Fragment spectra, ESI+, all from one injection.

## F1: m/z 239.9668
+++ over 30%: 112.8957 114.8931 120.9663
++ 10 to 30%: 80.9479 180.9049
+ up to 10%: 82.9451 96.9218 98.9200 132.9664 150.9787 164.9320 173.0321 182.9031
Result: Likely inorganic or metal-containing ion. tR 0.2 min.

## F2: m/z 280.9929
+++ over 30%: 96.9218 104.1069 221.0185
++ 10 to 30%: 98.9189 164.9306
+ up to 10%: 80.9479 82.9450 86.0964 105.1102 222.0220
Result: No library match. Formula: undetermined. tR 0.2 min.

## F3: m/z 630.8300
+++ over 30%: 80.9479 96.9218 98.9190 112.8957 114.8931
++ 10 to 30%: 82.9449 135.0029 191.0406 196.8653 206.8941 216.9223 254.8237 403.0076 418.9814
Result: Likely inorganic or metal-containing ion. tR 0.3 min.

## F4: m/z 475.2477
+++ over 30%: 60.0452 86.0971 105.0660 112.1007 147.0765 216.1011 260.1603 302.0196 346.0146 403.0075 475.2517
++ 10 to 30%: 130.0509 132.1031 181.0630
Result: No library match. Formula: undetermined. Small ions: 86.0971 C5H12N+, 60.0452 C2H6NO+. tR 0.4 min.

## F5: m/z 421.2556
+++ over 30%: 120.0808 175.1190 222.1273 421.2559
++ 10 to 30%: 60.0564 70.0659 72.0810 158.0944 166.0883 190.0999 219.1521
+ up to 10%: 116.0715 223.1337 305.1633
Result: [M+H]+ of C20H32N6O4; a weak lead is Val-Phe-Arg, CC(C)C(N)C(=O)NC(Cc1ccccc1)C(=O)NC(CCCN=C(N)N)C(=O)O or something close to it. Likely class: Polypeptides. tR 0.5 min.
Peaks: 421.2559 C20H33N6O4+ precursor; 223.1337 C13H19O3+; 222.1273 C16H16N+; 190.0999 C12H14O2+•; 175.1190 C6H15N4O2+; 120.0808 C8H10N+; 116.0715 C5H10NO2+; 72.0810 C4H10N+; 70.0659 C4H8N+
Possible structures for C20H32N6O4 [M+H]+ (probability): Val-Phe-Arg, CC(C)C(N)C(=O)NC(Cc1ccccc1)C(=O)NC(CCCN=C(N)N)C(=O)O, p=0.67; other, p=0.33

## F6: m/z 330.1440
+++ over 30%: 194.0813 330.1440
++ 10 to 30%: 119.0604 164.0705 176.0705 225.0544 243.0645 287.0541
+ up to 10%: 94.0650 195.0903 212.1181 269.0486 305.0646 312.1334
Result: Tentative composition C17H20N3O4+. tR 0.5 min.
Peaks: 330.1440 C17H20N3O4+ precursor; 312.1334 C17H18N3O3+; 243.0645 C14H11O4+; 225.0544 C14H9O3+; 212.1181 C13H14N3+; 195.0903 C13H11N2+; 194.0813 C10H12NO3+; 176.0705 C10H10NO2+; 164.0705 C9H10NO2+; 119.0604 C7H7N2+; 94.0650 C6H8N+

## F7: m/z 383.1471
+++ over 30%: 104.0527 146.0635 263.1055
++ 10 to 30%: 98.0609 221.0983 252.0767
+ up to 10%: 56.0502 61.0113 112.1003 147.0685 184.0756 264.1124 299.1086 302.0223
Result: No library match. Formula: undetermined. Small ions: 98.0609 C5H8NO+, 56.0502 C3H6N+. tR 0.6 min.

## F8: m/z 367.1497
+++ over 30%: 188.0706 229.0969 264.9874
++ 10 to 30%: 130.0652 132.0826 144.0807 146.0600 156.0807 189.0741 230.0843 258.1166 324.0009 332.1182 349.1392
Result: [M+H]+ of C17H22N2O7; probably 1-beta-D-Glucopyranosyl-L-tryptophan, NC(Cc1cn(C2OC(CO)C(O)C(O)C2O)c2ccccc12)C(=O)O or a near isomer. tR 0.8 min.
Peaks: 349.1392 C17H21N2O6+; 230.0843 C16H10N2+•; 229.0969 C13H13N2O2+; 188.0706 C11H10NO2+; 156.0807 C11H10N+; 146.0600 C9H8NO+; 144.0807 C10H10N+; 130.0652 C9H8N+
Possible structures for C17H22N2O7 [M+H]+ (probability): Tryptophan 2-C-mannoside, NC(Cc1c(C2OC(CO)C(O)C(O)C2O)[nH]c2ccccc12)C(=O)O, p=0.30; 1-beta-D-Glucopyranosyl-L-tryptophan, NC(Cc1cn(C2OC(CO)C(O)C(O)C2O)c2ccccc12)C(=O)O, p=0.22; O=C(O)C1Cc2c([nH]c3ccccc23)C(C(O)C(O)C(O)C(O)CO)N1, p=0.03; other, p=0.45

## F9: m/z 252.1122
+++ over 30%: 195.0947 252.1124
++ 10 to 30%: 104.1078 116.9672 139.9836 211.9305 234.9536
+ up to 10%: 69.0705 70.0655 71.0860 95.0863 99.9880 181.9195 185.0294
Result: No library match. Formula: undetermined. Small ions: 104.1078 C5H14NO+, 95.0863 C7H11+, 71.0860 C5H11+, 70.0655 C4H8N+, 69.0705 C5H9+. tR 1.2 min.

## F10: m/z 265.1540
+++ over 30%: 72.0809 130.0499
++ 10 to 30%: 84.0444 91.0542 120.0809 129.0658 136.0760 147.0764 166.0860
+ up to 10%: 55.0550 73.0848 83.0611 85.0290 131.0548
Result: [M+H]+ of C14H20N2O3; probably Valylphenylalanine, CC(C)C(N)C(=O)NC(Cc1ccccc1)C(=O)O or a near isomer. Likely class: Carboxylic acids and derivatives. tR 1.4 min.
Peaks: 166.0860 C9H12NO2+; 147.0764 C5H11N2O3+; 136.0760 C8H10NO+; 130.0499 C5H8NO3+; 129.0658 C5H9N2O2+; 120.0809 C8H10N+; 91.0542 C7H7+; 84.0444 C4H6NO+; 83.0611 C4H7N2+; 72.0809 C4H10N+; 55.0550 C4H7+
Possible structures for C14H20N2O3 [M+H]+ (probability): Valylphenylalanine, CC(C)C(N)C(=O)NC(Cc1ccccc1)C(=O)O, p=0.71; other, p=0.29

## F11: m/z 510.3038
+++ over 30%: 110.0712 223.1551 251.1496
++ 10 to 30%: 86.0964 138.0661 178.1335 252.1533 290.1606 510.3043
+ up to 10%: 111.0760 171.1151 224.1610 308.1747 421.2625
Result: [M+H]+ of C23H39N7O6; a weak lead is CC(C)CC(NC(=O)CNC(=O)C(CC(C)C)NC(=O)C(N)Cc1cnc[nH]1)C(=O)NC(C)C(=O)O or something close to it. Likely class: Polypeptides. tR 1.7 min.
Peaks: 510.3043 C23H40N7O6+ precursor; 178.1335 C10H16N3+; 138.0661 C6H8N3O+; 110.0712 C5H8N3+; 86.0964 C5H12N+
Possible structures for C23H39N7O6 [M+H]+ (probability): CC(C)CC(NC(=O)CNC(=O)C(CC(C)C)NC(=O)C(N)Cc1cnc[nH]1)C(=O)NC(C)C(=O)O, p=0.32; CCC(C)C(NC(=O)C(N)Cc1cnc[nH]1)C(=O)NCC(=O)NC(CC(C)C)C(=O)NC(C)C(=O)O (in silico), p=0.03; other, p=0.65

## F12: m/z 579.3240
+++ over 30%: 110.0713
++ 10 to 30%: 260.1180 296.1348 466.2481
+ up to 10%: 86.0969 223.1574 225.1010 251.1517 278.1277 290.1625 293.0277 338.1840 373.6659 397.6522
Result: Ion C26H43N8O7+, likely [M+H]+ of C26H42N8O7; structure open. Likely class: Carboxylic acids and derivatives. tR 1.8 min.
Peaks: 296.1348 C12H18N5O4+; 278.1277 C17H16N3O+; 260.1180 C17H14N3+; 110.0713 C5H8N3+; 86.0969 C5H12N+

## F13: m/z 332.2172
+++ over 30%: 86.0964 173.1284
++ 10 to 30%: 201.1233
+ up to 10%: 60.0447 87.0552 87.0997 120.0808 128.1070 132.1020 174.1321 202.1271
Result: [M+H]+ of C15H29N3O5; a weak lead is Ser-Ile-Leu, CCC(C)C(NC(=O)C(N)CO)C(=O)NC(CC(C)C)C(=O)O or something close to it. Likely class: Carboxylic acids and derivatives. tR 2.1 min.
Peaks: 201.1233 C9H17N2O3+; 173.1284 C8H17N2O2+; 132.1020 C6H14NO2+; 87.0552 C3H7N2O+; 86.0964 C5H12N+; 60.0447 C2H6NO+
Possible structures for C15H29N3O5 [M+H]+ (probability): Ser-Ile-Ile, CCC(C)C(NC(=O)C(NC(=O)C(N)CO)C(C)CC)C(=O)O, p=0.16; Ser-Ile-Leu, CCC(C)C(NC(=O)C(N)CO)C(=O)NC(CC(C)C)C(=O)O, p=0.10; Ser-Leu-Leu, CC(C)CC(NC(=O)C(CC(C)C)NC(=O)C(N)CO)C(=O)O, p=0.04; Ser-Leu-Ile, CCC(C)C(NC(=O)C(CC(C)C)NC(=O)C(N)CO)C(=O)O, p=0.04; other, p=0.66

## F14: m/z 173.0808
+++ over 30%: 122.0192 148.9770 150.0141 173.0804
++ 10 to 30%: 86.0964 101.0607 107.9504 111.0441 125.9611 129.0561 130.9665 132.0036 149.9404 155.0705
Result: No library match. Formula: undetermined. Precursor loses H2O to 155.0705. Small ions: 101.0607 C5H9O2+. tR 2.3 min.

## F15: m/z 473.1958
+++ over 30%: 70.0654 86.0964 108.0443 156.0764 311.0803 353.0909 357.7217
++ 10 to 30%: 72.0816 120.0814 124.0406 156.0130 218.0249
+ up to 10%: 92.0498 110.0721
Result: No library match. Formula: undetermined. Small ions: 120.0814 C8H10N+, 92.0498 C6H6N+, 86.0964 C5H12N+, 72.0816 C4H10N+, 70.0654 C4H8N+. tR 2.3 min.

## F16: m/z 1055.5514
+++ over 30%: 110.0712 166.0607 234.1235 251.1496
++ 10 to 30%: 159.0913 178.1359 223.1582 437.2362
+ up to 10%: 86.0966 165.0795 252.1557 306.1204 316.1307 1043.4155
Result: Ion C49H75N12O14+, likely [M+H]+ of C49H74N12O14; structure open. Likely class: Polypeptides. tR 2.7 min.
Peaks: 234.1235 C12H16N3O2+; 223.1582 C13H21NO2+•; 178.1359 C12H18O+•; 166.0607 C7H8N3O2+; 159.0913 C10H11N2+; 110.0712 C5H8N3+; 86.0966 C5H12N+

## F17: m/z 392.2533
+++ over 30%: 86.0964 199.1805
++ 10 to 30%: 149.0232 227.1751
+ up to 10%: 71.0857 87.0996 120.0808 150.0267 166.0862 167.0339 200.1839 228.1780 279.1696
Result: [M+H]+ of C21H33N3O4; a weak lead is Leu-Leu-Phe, CC(C)CC(N)C(=O)NC(CC(C)C)C(=O)NC(Cc1ccccc1)C(=O)O or something close to it. Likely class: Polypeptides. tR 2.8 min.
Peaks: 279.1696 C15H23N2O3+; 227.1751 C12H23N2O2+; 199.1805 C11H23N2O+; 166.0862 C9H12NO2+; 149.0232 C8H5O3+; 120.0808 C8H10N+; 86.0964 C5H12N+
Possible structures for C21H33N3O4 [M+H]+ (probability): Leu-Leu-Phe, CC(C)CC(N)C(=O)NC(CC(C)C)C(=O)NC(Cc1ccccc1)C(=O)O, p=0.23; Leu-Ile-Phe, CCC(C)C(NC(=O)C(N)CC(C)C)C(=O)NC(Cc1ccccc1)C(=O)O, p=0.10; Ile-Leu-Phe, CCC(C)C(N)C(=O)NC(CC(C)C)C(=O)NC(Cc1ccccc1)C(=O)O, p=0.06; Ile-Ile-Phe, CCC(C)C(N)C(=O)NC(C(=O)NC(Cc1ccccc1)C(=O)O)C(C)CC, p=0.06; other, p=0.55

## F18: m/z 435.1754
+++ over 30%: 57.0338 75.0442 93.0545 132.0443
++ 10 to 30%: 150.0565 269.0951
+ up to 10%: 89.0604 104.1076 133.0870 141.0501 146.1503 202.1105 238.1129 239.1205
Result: Tentative composition C21H27N2O8+. tR 2.9 min.
Peaks: 269.0951 C20H13O+; 141.0501 C2H9N2O5+; 133.0870 C6H13O3+; 132.0443 C8H6NO+; 104.1076 C5H14NO+; 93.0545 C3H9O3+; 89.0604 C4H9O2+; 75.0442 C3H7O2+; 57.0338 C3H5O+
Possible structures for C21H26N2O8 [M+H]+ (probability): O=C(Nc1ccc(Cc2ccc(NC(=O)OCC(O)CO)cc2)cc1)OCC(O)CO (in silico), p=0.18; other, p=0.82

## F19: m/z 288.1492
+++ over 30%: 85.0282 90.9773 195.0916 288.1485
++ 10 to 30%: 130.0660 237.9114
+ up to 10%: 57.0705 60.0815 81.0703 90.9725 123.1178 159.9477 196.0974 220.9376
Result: Tentatively C.I. Basic Red 9, N=C1C=CC(=C(c2ccc(N)cc2)c2ccc(N)cc2)C=C1 (C19H17N3, [M+H]+). tR 3.1 min.

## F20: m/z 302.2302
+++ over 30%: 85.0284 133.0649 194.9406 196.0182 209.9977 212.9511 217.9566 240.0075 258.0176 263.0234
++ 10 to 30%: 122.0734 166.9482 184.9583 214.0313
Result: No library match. Formula: undetermined. Small ions: 85.0284 C4H5O2+. tR 3.5 min.

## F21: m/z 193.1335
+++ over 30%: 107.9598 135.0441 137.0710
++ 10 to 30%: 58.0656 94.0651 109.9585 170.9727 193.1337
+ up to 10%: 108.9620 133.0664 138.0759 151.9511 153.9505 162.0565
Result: Ion C11H17N2O+, likely [M+H]+ of C11H16N2O; structure open. tR 3.6 min.

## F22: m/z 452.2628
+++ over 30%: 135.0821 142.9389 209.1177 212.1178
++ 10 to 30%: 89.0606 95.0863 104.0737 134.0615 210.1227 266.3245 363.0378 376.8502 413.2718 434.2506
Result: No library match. Formula: undetermined. Precursor loses H2O to 434.2506. Small ions: 95.0863 C7H11+, 89.0606 C4H9O2+. tR 3.7 min.

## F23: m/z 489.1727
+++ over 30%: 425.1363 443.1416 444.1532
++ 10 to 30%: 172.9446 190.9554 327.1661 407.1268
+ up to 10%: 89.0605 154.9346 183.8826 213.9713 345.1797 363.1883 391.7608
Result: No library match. Formula: undetermined. Precursor loses CH3NO to 444.1532. Small ions: 89.0605 C4H9O2+. tR 3.7 min.

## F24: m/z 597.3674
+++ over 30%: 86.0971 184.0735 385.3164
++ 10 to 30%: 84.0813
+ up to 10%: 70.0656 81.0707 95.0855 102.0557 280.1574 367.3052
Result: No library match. Formula: undetermined. Small ions: 102.0557 C4H8NO2+, 95.0855 C7H11+, 86.0971 C5H12N+, 84.0813 C5H10N+, 81.0707 C6H9+, 70.0656 C4H8N+. tR 3.8 min.

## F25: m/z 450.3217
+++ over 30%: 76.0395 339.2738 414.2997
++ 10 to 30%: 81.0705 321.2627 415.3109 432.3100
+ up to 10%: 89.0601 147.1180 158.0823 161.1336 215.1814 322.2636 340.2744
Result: [M+H]+ of C26H43NO5; probably Glycoursodeoxycholic acid, CC(CCC(=O)NCC(=O)O)C1CCC2C3C(O)CC4CC(O)CCC4(C)C3CCC12C or a near isomer. Likely class: Steroids and steroid derivatives. tR 3.9 min.
Peaks: 432.3100 C26H42NO4+; 415.3109 C26H41NO3+•; 414.2997 C26H40NO3+; 321.2627 C17H37O5+; 81.0705 C6H9+; 76.0395 C2H6NO2+

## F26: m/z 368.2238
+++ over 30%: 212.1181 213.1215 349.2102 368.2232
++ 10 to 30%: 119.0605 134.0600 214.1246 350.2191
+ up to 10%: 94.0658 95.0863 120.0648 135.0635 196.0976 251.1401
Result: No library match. Formula: undetermined. Small ions: 120.0648 C4H10NO3+, 95.0863 C7H11+, 94.0658 C6H8N+. tR 3.9 min.

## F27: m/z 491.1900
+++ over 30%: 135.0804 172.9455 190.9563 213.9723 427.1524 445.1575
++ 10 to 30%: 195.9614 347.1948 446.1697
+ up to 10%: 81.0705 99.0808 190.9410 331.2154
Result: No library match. Formula: undetermined. Precursor loses CH3NO to 446.1697. Small ions: 81.0705 C6H9+. tR 3.9 min.

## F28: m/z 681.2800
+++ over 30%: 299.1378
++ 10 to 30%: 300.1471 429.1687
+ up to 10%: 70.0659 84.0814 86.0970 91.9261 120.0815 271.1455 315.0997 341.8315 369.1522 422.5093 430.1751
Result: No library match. Formula: undetermined. Small ions: 120.0815 C8H10N+, 86.0970 C5H12N+. tR 4.0 min.

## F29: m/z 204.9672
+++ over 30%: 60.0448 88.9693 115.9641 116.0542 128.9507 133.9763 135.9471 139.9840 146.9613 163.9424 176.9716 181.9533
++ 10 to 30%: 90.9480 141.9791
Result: Likely inorganic or metal-containing ion. tR 4.3 min.

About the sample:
Organism: Homo sapiens
Acquired on: Q Exactive
Preparation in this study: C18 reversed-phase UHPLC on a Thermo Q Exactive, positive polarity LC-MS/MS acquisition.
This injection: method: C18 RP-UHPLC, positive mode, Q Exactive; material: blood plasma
Dataset: ONR HumanStudy
